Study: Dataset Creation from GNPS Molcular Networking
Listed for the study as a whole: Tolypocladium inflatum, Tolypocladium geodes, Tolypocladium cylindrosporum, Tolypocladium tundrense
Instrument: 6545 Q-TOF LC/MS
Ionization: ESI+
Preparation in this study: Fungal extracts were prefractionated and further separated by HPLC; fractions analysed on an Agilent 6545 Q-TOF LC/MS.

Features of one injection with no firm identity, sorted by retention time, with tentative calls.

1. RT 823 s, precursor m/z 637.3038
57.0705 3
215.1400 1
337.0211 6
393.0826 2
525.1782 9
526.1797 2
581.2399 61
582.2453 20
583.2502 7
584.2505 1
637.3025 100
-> Tentative composition C23H46N6NaO13+. A better scan would help confirm this.
Assigned peaks: 637.3025: C23H46N6NaO13+ precursor | 581.2399: C19H38N6NaO13+ (C4H8 lost) | 525.1782: C15H30N6NaO13+ | 57.0705: C4H9+

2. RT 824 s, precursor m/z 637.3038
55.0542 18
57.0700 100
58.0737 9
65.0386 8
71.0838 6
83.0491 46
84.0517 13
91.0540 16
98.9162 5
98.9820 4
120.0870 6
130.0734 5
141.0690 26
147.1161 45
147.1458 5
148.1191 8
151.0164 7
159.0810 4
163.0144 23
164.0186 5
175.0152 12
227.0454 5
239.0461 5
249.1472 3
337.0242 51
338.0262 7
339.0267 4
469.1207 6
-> [M+Na]+ of C37H43FN2O5; best candidate, uncertain: CC(C)c1c(C(=O)Nc2ccccc2)c(-c2ccccc2)c(-c2ccc(F)cc2)n1CCC(O)CC(O)CC(=O)OC(C)(C)C. A better scan would help confirm this.
Candidates for C37H43FN2O5 [M+Na]+, with the chance of each: CC(C)c1c(C(=O)Nc2ccccc2)c(-c2ccccc2)c(-c2ccc(F)cc2)n1CCC(O)CC(O)CC(=O)OC(C)(C)C, p=0.66 | other, p=0.34
Assigned peaks: 151.0164: C6H5FNaO2+ | 147.1161: C11H15+ | 91.0540: C7H7+ | 83.0491: C5H7O+ | 65.0386: C5H5+ | 57.0700: C4H9+ | 55.0542: C4H7+

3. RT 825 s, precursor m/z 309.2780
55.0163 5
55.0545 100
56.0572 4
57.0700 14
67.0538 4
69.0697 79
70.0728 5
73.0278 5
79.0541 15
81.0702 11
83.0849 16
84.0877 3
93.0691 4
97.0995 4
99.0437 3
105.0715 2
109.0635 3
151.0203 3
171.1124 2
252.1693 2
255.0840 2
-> C20H37O2+; most likely C20H36O2 as [M+H]+. No structure assigned.
Candidates for C20H36O2 [M+H]+, with the chance of each: [(E)-heptadec-6-enyl] prop-2-enoate, C=CC(=O)OCCCCCC=CCCCCCCCCCC, p=0.20 | other, p=0.80
Assigned peaks: 83.0849: C6H11+ | 81.0702: C6H9+ | 79.0541: C6H7+ | 73.0278: C3H5O2+ | 69.0697: C5H9+ | 57.0700: C4H9+ | 55.0545: C4H7+

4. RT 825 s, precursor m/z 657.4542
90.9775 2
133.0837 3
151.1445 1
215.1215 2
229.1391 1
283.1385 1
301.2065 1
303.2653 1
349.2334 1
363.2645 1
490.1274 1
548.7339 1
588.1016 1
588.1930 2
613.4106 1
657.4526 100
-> Tentative composition C34H66NaO10+. Another ion of the same compound would help confirm this.

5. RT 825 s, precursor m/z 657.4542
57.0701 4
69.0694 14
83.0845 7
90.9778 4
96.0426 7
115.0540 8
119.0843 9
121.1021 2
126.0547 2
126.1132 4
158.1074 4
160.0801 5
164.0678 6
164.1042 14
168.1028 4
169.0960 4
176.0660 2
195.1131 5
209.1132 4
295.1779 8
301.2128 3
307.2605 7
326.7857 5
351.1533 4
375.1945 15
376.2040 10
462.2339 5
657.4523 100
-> Low-mass fragments fit 115.0540 C9H7+, 83.0845 C6H11+, 69.0694 C5H9+, 57.0701 C4H9+.

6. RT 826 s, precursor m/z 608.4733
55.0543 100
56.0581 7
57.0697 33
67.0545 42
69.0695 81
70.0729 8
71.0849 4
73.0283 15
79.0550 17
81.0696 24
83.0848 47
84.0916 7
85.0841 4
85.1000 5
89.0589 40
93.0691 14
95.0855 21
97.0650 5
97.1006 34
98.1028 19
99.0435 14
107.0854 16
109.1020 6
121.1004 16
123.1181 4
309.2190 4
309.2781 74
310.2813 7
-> C32H66NO9+; most likely C32H62O9 as [M+NH4]+. No structure assigned.
Candidates for C32H62O9 [M+NH4]+, with the chance of each: CCCCCCCCC=CCCCCCCCC(=O)OCCOCCOCCOCCOCCOCCOCCO (in silico), p=0.14 | other, p=0.86
Assigned peaks: 309.2781: C20H37O2+ | 309.2190: C22H29O+ | 121.1004: C9H13+ | 109.1020: C8H13+ | 107.0854: C8H11+ | 99.0435: C5H7O2+ | 97.1006: C7H13+ | 97.0650: C6H9O+ | 95.0855: C7H11+ | 93.0691: C7H9+ | 85.1000: C6H13+ | 83.0848: C6H11+ | 81.0696: C6H9+ | 79.0550: C6H7+ | 73.0283: C3H5O2+ | 71.0849: C5H11+ | 69.0695: C5H9+ | 67.0545: C5H7+ | 57.0697: C4H9+ | 55.0543: C4H7+

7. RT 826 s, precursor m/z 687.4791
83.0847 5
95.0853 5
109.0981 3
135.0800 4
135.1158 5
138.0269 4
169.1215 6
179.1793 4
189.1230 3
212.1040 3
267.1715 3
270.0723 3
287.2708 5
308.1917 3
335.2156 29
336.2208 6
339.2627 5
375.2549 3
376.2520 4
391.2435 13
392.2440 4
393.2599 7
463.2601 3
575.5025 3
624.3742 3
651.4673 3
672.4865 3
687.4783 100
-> Low-mass fragments fit 135.1158 C10H15+, 95.0853 C7H11+, 83.0847 C6H11+.

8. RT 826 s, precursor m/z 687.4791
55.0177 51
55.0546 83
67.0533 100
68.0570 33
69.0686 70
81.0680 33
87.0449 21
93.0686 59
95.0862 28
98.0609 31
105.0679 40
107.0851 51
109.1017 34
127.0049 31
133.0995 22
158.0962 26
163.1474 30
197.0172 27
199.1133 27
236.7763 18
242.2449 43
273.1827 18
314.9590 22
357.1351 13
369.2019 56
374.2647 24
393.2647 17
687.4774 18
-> Low-mass fragments fit 163.1474 C12H19+, 158.0962 C11H12N+, 109.1017 C8H13+, 107.0851 C8H11+, 98.0609 C5H8NO+, 95.0862 C7H11+, 87.0449 C4H7O2+, 67.0533 C5H7+, 55.0546 C4H7+, 55.0177 C3H3O+.
